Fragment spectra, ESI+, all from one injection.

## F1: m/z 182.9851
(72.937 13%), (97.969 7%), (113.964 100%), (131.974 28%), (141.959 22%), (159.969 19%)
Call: Reads as inorganic or metal-containing ion. Retention time: 11.6 min.

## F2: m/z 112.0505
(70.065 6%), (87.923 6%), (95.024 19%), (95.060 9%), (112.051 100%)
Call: C4H6N3O+; most likely C4H5N3O as [M+H]+. No structure assigned. Retention time: 11.6 min.

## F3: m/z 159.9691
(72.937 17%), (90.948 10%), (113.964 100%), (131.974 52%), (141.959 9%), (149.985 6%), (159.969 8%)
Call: Reads as inorganic or metal-containing ion. Retention time: 11.6 min.

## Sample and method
Source: Komagataella phaffii
Mass spectrometer: Q Exactive HF
Study design: Untargeted HILIC LC-MS/MS metabolomics of the yeast Komagataella phaffii, acquired in positive ion mode on a Q Exactive HF. The dataset holds a single run and supports no comparison between groups.
Sample: method: HILIC BEH Amide, positive mode, Q Exactive HF, ddMS2
Data set: Komagataella phaffii metabolites BEH Amide 10mM HCOONH4 17min
